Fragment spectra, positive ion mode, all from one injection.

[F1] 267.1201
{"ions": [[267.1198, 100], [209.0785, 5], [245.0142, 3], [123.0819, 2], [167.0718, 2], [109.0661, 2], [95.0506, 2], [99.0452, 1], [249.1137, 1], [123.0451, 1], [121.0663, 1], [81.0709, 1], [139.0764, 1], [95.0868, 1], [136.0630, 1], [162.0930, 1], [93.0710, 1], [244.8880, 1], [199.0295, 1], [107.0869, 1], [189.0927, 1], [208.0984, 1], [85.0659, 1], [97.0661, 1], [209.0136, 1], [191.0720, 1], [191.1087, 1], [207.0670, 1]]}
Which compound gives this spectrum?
Ion formula probably C12H20NaO5+. Observed at 76 s.

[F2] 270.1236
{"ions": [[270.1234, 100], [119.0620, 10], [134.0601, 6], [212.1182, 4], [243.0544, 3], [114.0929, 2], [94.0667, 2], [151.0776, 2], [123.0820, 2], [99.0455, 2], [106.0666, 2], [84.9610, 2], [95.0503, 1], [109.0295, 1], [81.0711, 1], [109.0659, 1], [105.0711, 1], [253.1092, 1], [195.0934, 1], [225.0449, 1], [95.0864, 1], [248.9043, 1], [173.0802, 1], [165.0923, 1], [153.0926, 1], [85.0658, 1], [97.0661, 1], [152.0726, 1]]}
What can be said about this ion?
Likely formula C15H15N3O2 ([M+H]+, ion C15H16N3O2+). Observed at 76 s.

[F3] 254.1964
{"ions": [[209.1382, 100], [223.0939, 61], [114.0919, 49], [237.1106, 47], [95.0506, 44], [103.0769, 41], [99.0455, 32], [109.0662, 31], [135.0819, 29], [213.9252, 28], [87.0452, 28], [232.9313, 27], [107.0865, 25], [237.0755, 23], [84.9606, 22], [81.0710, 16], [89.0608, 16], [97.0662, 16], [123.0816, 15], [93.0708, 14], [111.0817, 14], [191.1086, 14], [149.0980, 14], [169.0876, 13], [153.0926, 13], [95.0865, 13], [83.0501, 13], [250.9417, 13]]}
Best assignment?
Ion formula probably C11H28NO5+. A better scan would help confirm this. Observed at 76 s.

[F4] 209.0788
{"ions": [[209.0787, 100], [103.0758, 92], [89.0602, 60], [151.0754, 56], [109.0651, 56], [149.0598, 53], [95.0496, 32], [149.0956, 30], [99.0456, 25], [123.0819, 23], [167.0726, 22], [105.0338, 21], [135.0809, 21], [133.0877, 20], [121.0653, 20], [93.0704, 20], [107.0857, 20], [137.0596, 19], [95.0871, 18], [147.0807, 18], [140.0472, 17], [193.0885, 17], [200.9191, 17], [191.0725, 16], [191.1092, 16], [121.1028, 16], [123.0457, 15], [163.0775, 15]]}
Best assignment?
Likely formula C9H14O4 ([M+Na]+, ion C9H14NaO4+). A better scan would help confirm this. (p = 0.74). Observed at 77 s.
Assigned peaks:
  89.0602 C4H9O2+
  93.0704 C7H9+
  95.0496 C6H7O+
  103.0758 C5H11O2+
  105.0338 C7H5O+
  107.0857 C8H11+
  109.0651 C7H9O+
  121.0653 C8H9O+ (CH5NaO3 lost)
  137.0596 C8H9O2+ (CH5NaO2 lost)
  140.0472 C7H8O3+•
  149.0598 C9H9O2+ (H5NaO2 lost)
  151.0754 C9H11O2+ (H3NaO2 lost)
  209.0787 C9H14NaO4+ (precursor)

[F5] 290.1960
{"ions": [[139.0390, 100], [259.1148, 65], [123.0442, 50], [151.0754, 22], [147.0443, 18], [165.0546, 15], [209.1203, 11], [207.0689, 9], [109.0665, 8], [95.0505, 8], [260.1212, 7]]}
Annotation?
Ion formula probably C14H28NO5+. A better scan would help confirm this. (p = 0.80). Observed at 77 s.
Assigned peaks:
  123.0442 C7H7O2+
  139.0390 C7H7O3+
  147.0443 C9H7O2+
  151.0754 C9H11O2+

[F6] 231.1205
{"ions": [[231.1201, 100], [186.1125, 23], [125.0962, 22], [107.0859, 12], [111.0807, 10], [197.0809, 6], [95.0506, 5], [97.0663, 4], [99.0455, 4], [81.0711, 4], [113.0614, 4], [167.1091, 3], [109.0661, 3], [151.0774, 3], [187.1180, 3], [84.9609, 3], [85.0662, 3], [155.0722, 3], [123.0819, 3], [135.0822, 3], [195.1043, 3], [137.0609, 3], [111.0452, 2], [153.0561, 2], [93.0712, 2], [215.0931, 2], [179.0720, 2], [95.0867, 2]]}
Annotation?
Composition C9H20NaO5+; not identified further. Another ion of the same compound would help confirm this. Observed at 77 s.

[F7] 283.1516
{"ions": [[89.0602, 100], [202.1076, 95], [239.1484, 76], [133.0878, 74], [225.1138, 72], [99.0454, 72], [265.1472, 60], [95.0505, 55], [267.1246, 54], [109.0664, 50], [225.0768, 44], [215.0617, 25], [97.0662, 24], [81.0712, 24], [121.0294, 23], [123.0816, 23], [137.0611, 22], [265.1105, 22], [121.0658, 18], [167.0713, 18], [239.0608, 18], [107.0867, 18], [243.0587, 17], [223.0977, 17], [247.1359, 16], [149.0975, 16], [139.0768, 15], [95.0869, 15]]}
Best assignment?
Low-mass fragments fit 89.0602 C4H9O2+. Often a marker: 89.0602 (polyethylene glycol unit); isomers are possible. No confident formula. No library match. Observed at 77 s.

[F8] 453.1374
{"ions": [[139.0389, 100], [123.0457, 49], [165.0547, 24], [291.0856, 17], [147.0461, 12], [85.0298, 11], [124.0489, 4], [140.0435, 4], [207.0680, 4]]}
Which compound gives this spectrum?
Likely formula C21H24O11 ([M+H]+, ion C21H25O11+). A better scan would help confirm this. (p = 0.85). Observed at 77 s.
Candidates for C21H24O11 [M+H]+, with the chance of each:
  Catechin-5-O-glucoside, OCC1OC(Oc2cc(O)cc3c2CC(O)C(c2ccc(O)c(O)c2)O3)C(O)C(O)C1O, p=0.16
  Catechin 7-O-glucopyranoside, OCC1OC(Oc2cc(O)c3c(c2)OC(c2ccc(O)c(O)c2)C(O)C3)C(O)C(O)C1O, p=0.15
  Catechin 3-O-glucose, OCC1OC(OC2Cc3c(O)cc(O)cc3OC2c2ccc(O)c(O)c2)C(O)C(O)C1O, p=0.06
  OCC1OC(CO)(OC2Cc3c(O)cc(O)cc3OC2c2ccc(O)c(O)c2)C(O)C1O, p=0.04
  Catechin 3'-glucoside, OCC1OC(Oc2cc(C3Oc4cc(O)cc(O)c4CC3O)ccc2O)C(O)C(O)C1O, p=0.04
  something else, p=0.55
Assigned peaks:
  139.0389 C7H7O3+
  165.0547 C9H9O3+
  291.0856 C15H15O6+

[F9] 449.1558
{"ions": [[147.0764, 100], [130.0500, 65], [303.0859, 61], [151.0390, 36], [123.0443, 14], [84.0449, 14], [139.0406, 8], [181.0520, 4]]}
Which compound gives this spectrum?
Likely formula C21H24N2O9 ([M+H]+, ion C21H25N2O9+). (p = 0.88). Observed at 78 s.
Candidates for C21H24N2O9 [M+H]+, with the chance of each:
  NC(=O)CCC(NCc1c(O)cc(O)c2c1OC(c1ccc(O)c(O)c1)C(O)C2)C(=O)O (in silico), p=0.15
  something else, p=0.85
Assigned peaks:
  84.0449 C4H6NO+
  123.0443 C7H7O2+
  130.0500 C5H8NO3+
  147.0764 C5H11N2O3+
  151.0390 C8H7O3+
  303.0859 C16H15O6+

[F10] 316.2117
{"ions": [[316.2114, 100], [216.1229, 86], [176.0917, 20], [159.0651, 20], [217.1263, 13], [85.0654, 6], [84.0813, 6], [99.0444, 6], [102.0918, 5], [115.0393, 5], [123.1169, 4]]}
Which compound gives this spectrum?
Tentatively COC(=O)CCC(=O)OCCN1C(C)(C)CC(O)CC1(C)C (C16H29NO5, [M+H]+). (p = 0.65). Observed at 78 s.
Candidates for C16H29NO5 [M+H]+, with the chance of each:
  COC(=O)CCC(=O)OCCN1C(C)(C)CC(O)CC1(C)C, p=0.65
  C=C(CC(=O)OC)OOCCN1C(C)(C)CC(O)CC1(C)C, p=0.06
  COC(=O)CCC(=O)OCCN1C(C)(C)CCC(O)C1(C)C, p=0.03
  something else, p=0.26
Assigned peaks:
  84.0813 C5H10N+
  85.0654 C5H9O+
  99.0444 C5H7O2+
  102.0918 C5H12NO+
  115.0393 C5H7O3+
  123.1169 C9H15+
  159.0651 C7H11O4+
  176.0917 C7H14NO4+
  216.1229 C10H18NO4+
  316.2114 C16H30NO5+ (precursor)

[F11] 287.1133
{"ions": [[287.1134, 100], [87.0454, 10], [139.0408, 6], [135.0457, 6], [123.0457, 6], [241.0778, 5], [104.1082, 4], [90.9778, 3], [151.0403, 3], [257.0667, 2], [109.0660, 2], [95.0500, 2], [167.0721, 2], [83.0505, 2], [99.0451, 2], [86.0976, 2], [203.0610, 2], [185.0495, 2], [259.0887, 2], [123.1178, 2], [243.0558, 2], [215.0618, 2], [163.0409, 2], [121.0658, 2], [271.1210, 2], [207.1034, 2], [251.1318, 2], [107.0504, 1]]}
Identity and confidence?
Losses from the precursor: C6H12O6 to 107.0504. No confident formula. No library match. Observed at 79 s.

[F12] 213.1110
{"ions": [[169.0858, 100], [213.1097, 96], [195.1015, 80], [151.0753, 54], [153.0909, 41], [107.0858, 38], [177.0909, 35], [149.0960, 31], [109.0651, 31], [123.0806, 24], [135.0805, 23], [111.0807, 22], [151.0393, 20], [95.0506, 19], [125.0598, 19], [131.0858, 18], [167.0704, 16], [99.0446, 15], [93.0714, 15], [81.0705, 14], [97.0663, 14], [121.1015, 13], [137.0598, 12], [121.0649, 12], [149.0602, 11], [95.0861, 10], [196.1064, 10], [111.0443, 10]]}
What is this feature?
Losses from the precursor: H2O to 195.1015, 2 H2O to 177.0909, C2H6O to 167.0704, C2H4O2 to 153.0909. Formula candidates: C11H17O4+ (score 0.88, explains 89%). Assuming C11H17O4+: main product ions: 195.1015 C11H15O3+, 177.0909 C11H13O2+, 169.0858 C9H13O3+, 167.0704 C9H11O3+, 153.0909 C9H13O2+, 151.0753 C9H11O2+, 151.0393 C8H7O3+, 149.0602 C9H9O2+, 137.0598 C8H9O2+, 131.0858 C10H11+, 125.0598 C7H9O2+, 121.0649 C8H9O+, 111.0807 C7H11O+, 111.0443 C6H7O2+, 109.0651 C7H9O+, 107.0858 C8H11+, 99.0446 C5H7O2+, 95.0861 C7H11+, 81.0705 C6H9+. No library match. Observed at 79 s.

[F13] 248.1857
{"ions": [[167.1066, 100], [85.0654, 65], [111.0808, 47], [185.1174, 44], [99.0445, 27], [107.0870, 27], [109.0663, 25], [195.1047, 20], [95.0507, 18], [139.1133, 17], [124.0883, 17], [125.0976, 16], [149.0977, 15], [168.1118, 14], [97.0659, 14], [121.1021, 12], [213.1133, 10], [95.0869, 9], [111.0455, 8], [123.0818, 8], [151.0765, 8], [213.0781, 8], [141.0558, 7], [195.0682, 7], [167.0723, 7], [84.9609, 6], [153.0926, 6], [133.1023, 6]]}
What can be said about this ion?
Likely formula C12H22O4 ([M+NH4]+, ion C12H26NO4+). (p = 0.83). Observed at 79 s.
Assigned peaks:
  85.0654 C5H9O+
  97.0659 C6H9O+
  99.0445 C5H7O2+
  111.0808 C7H11O+
  167.1066 C10H15O2+ (C2H11NO2 lost)
  185.1174 C10H17O3+ (C2H9NO lost)

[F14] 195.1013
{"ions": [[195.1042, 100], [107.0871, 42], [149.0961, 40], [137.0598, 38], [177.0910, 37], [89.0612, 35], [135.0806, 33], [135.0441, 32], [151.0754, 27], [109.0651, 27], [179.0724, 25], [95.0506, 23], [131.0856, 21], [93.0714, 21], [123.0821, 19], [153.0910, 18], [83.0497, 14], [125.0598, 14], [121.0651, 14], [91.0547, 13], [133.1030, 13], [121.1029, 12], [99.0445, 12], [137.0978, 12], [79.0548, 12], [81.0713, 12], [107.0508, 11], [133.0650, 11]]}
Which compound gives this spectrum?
Losses from the precursor: H2O to 177.0910, C2H2O to 153.0910, CH2O2 + H2O to 131.0856. Low-mass fragments fit 131.0856 C10H11+, 125.0598 C7H9O2+, 121.0651 C8H9O+, 109.0651 C7H9O+, 99.0445 C5H7O2+, 91.0547 C7H7+, 83.0497 C5H7O+, 79.0548 C6H7+. Often a marker: 91.0547 (benzyl or tropylium); isomers are possible. No confident formula. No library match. Observed at 79 s.

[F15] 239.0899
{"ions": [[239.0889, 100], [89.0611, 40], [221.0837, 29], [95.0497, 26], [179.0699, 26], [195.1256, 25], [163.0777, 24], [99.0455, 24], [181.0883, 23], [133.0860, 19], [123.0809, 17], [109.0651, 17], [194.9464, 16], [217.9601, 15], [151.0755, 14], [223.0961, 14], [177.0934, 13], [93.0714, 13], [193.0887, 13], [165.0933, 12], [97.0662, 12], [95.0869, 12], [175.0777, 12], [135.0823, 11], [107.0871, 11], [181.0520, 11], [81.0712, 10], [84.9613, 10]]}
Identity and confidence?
Ion formula probably C10H16NaO5+. A better scan would help confirm this. Observed at 79 s.

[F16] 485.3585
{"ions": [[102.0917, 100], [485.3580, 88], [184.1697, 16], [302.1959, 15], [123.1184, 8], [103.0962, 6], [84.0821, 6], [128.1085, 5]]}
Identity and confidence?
[M+H]+ of C26H48N2O6, probably CC1(C)CC(OC(=O)CCC(=O)OC2CC(C)(C)N(CCO)C(C)(C)C2)CC(C)(C)N1CCO. (p = 0.72). Observed at 80 s.
Candidates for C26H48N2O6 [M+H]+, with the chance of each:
  CC1(C)CC(OC(=O)CCC(=O)OC2CC(C)(C)N(CCO)C(C)(C)C2)CC(C)(C)N1CCO, p=0.72
  CCON1C(C)(C)CC(OC(=O)CCC(=O)OC2CC(C)(C)N(OCC)C(C)(C)C2)CC1(C)C, p=0.04
  something else, p=0.24
Assigned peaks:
  102.0917 C5H12NO+
  184.1697 C11H22NO+ from *C1CC(C)(C)N(CCO)C(C)(C)C1
  302.1959 C15H28NO5+ from *OC(=O)CCC(=O)OC1CC(C)(C)N(CCO)C(C)(C)C1
  485.3580 C26H49N2O6+ (precursor)

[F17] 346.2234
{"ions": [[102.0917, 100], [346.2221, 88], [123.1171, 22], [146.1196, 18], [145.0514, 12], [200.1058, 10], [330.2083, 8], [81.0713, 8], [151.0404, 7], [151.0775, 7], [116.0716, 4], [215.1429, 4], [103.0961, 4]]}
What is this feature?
Likely formula C17H31NO6 ([M+H]+, ion C17H32NO6+). A better scan would help confirm this. (p = 0.80). Observed at 80 s.
Candidates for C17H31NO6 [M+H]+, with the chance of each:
  CC1(C)CC(OC(=O)CCC(=O)OCCO)CC(C)(C)N1CCO (in silico), p=0.11
  CC1(C)CC(OCCOC(=O)CCC(=O)O)CC(C)(C)N1CCO (in silico), p=0.04
  something else, p=0.85
Assigned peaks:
  102.0917 C5H12NO+
  116.0716 C5H10NO2+
  123.1171 C9H15+
  145.0514 C9H7NO+•
  215.1429 C15H19O+
  346.2221 C17H32NO6+ (precursor)

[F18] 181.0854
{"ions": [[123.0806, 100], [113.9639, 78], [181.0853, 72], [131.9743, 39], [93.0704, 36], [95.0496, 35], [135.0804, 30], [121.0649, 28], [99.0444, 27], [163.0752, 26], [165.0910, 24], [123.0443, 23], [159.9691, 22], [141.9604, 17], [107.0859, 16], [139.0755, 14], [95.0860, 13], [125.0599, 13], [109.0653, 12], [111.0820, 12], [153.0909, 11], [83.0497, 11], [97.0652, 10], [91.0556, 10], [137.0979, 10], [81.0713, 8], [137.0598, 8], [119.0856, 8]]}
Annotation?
Ion formula probably C10H13O3+. (p = 0.67). Observed at 81 s.
Assigned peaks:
  83.0497 C5H7O+ (C5H6O2 lost)
  93.0704 C7H9+ (C3H4O3 lost)
  95.0496 C6H7O+ (C4H6O2 lost)
  95.0860 C7H11+ (C3H2O3 lost)
  97.0652 C6H9O+ (C4H4O2 lost)
  99.0444 C5H7O2+ (C5H6O lost)
  107.0859 C8H11+ (C2H2O3 lost)
  109.0653 C7H9O+ (C3H4O2 lost)
  119.0856 C9H11+ (CH2O3 lost)
  121.0649 C8H9O+ (C2H4O2 lost)
  123.0443 C7H7O2+ (C3H6O lost)
  125.0599 C7H9O2+ (C3H4O lost)
  137.0598 C8H9O2+ (C2H4O lost)
  139.0755 C8H11O2+ (C2H2O lost)
  153.0909 C9H13O2+ (CO lost)
  163.0752 C10H11O2+ (H2O lost)
  181.0853 C10H13O3+ (precursor)

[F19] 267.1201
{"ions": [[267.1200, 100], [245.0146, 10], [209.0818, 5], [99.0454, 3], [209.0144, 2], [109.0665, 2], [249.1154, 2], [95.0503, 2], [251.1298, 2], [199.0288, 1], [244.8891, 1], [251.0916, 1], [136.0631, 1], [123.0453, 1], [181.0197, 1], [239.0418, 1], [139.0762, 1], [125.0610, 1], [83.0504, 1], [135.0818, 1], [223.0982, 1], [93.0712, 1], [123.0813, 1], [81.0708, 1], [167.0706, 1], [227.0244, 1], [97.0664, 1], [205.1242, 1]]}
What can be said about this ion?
Ion formula probably C12H20NaO5+. A better scan would help confirm this. Observed at 82 s.

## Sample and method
Listed for the study as a whole: Homo sapiens, environmental samples
Instrument: Orbitrap (Q-Exactive)
Preparation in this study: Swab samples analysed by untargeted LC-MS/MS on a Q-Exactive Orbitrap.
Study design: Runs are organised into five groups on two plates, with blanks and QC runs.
Material: swab
